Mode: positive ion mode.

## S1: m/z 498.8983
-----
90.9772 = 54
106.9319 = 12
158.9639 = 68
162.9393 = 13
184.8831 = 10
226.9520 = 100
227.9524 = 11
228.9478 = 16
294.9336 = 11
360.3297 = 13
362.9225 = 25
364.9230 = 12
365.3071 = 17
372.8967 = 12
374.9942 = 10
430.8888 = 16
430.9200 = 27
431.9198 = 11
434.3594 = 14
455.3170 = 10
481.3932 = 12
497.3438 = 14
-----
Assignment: Reads as inorganic or metal-containing ion. A better scan would help confirm this. RT = 9.2 min

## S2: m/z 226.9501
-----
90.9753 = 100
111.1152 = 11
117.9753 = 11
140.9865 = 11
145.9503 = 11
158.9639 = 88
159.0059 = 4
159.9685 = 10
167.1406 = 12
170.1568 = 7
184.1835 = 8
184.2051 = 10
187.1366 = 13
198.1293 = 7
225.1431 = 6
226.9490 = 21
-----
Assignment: Reads as salt cluster ion (C3HO4F3Na3+). A better scan would help confirm this. RT = 9.3 min

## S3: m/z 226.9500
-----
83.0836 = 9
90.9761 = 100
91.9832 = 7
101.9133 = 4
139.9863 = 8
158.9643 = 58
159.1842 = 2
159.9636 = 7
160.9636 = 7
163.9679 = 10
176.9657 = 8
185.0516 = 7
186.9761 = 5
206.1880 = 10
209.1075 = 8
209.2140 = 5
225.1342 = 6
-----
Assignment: Reads as salt cluster ion (C3HO4F3Na3+). RT = 9.4 min

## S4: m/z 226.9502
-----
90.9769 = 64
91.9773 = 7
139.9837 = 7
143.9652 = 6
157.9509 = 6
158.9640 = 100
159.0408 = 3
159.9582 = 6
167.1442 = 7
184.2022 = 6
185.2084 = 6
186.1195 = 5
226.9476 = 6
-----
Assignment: Reads as salt cluster ion (C3HO4F3Na3+). RT = 9.4 min

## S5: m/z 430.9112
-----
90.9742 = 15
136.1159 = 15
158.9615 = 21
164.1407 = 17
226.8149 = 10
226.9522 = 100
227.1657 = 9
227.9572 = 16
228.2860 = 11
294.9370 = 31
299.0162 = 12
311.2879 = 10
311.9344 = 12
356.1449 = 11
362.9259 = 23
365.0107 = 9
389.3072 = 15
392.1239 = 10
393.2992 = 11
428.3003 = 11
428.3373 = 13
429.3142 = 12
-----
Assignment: Reads as inorganic or metal-containing ion. A better scan would help confirm this. RT = 9.5 min

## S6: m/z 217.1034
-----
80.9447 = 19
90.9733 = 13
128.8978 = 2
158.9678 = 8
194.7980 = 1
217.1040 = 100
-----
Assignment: Reads as inorganic or metal-containing ion. A better scan would help confirm this. RT = 9.5 min

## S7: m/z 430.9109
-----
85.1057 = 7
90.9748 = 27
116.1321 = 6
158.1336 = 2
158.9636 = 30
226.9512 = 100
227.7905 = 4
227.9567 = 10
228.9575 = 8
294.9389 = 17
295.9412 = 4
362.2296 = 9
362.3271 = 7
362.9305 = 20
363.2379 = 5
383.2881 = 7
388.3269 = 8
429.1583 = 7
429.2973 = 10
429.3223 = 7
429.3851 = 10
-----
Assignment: Reads as inorganic or metal-containing ion. RT = 9.5 min

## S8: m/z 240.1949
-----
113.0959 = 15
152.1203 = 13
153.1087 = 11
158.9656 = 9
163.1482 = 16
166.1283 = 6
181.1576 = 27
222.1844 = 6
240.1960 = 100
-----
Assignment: Ion formula probably C14H26NO2+. RT = 9.5 min.
Annotated peaks: m/z 113.0959 C7H13O+; m/z 163.1482 C12H19+ (C2H7NO2 lost); m/z 181.1576 C12H21O+ (C2H5NO lost); m/z 222.1844 C14H24NO+ (H2O lost); m/z 240.1960 C14H26NO2+ precursor

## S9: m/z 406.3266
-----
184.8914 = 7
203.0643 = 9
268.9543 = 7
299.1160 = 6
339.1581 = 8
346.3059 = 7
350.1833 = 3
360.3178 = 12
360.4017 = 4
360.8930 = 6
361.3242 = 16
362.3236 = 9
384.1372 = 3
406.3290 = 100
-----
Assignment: Ion formula probably C23H45NNaO3+. Another ion of the same compound would help confirm this. RT = 9.6 min

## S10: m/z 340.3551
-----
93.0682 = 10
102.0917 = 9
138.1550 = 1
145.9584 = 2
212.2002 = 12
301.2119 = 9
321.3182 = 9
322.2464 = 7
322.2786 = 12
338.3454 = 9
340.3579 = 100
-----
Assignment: Ion formula probably C22H46NO+. The call may need more than this one scan. RT = 9.6 min

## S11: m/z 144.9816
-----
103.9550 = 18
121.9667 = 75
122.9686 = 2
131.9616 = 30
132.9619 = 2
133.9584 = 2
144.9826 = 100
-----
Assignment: Reads as inorganic or metal-containing ion. RT = 9.6 min

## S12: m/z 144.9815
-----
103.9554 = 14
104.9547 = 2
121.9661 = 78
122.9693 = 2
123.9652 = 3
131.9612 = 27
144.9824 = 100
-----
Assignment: Reads as inorganic or metal-containing ion. RT = 9.6 min

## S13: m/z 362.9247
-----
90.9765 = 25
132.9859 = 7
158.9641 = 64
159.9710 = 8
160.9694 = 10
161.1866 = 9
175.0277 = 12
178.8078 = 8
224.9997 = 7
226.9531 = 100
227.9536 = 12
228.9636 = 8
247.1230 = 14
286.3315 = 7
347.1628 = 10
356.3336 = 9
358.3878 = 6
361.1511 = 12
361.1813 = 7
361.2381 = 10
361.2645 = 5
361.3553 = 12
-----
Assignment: Reads as inorganic or metal-containing ion. A better scan would help confirm this. RT = 9.7 min

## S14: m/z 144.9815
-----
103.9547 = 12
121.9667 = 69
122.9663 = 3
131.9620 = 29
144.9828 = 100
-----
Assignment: Reads as inorganic or metal-containing ion. RT = 9.7 min

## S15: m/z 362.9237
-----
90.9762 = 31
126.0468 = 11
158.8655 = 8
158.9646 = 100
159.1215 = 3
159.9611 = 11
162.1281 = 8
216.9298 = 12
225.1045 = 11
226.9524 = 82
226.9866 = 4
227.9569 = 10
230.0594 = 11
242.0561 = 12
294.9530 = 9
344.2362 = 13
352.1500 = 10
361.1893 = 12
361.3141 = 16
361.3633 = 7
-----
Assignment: Reads as inorganic or metal-containing ion. RT = 9.7 min

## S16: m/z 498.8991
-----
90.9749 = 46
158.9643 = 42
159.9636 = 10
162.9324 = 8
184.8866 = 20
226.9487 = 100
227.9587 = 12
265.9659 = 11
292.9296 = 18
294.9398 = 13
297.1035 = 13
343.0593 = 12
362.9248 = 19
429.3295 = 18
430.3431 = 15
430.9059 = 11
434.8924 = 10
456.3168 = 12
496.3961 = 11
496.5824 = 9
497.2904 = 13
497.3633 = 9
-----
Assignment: Reads as inorganic or metal-containing ion. A better scan would help confirm this. RT = 9.7 min

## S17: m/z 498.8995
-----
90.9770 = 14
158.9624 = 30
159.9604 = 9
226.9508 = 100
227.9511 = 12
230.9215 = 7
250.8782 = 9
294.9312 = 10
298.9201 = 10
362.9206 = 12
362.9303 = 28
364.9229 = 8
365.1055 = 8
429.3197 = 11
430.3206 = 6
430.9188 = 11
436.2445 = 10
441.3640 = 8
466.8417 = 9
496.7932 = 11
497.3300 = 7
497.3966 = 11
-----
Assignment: Reads as inorganic or metal-containing ion. A better scan would help confirm this. RT = 9.7 min

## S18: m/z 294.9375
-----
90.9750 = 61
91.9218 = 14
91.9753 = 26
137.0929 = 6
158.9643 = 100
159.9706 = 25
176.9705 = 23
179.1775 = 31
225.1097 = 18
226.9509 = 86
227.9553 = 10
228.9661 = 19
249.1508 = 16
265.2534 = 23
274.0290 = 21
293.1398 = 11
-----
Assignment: Reads as salt cluster ion (C4H4O8Na5+). A better scan would help confirm this. RT = 9.8 min

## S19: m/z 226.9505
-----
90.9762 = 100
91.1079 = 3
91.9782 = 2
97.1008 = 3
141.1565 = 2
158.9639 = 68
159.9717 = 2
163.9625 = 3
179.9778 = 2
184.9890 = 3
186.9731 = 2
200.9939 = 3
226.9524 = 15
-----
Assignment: Reads as salt cluster ion (C3HO4F3Na3+). A better scan would help confirm this. RT = 9.9 min

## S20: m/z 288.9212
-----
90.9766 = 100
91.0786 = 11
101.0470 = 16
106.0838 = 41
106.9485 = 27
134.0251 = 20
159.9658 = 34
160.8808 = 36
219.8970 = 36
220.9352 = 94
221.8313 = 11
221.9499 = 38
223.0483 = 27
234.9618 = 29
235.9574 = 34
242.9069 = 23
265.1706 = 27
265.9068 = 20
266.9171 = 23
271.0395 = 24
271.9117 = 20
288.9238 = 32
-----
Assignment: Reads as inorganic or metal-containing ion. A better scan would help confirm this. RT = 10.0 min

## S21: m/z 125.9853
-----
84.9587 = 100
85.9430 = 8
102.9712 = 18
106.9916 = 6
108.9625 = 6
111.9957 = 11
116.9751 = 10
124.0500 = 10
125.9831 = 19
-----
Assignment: Reads as calcium adduct ion (CaC3H4NO2+). A better scan would help confirm this. RT = 10.0 min

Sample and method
Organism: Homo sapiens
Instrument: maXis
This injection: extract: ethanol-water (1:1); material: hand skin swab; time: 4 months after first collection (Time2); method: maXis Impact, ESI positive
Data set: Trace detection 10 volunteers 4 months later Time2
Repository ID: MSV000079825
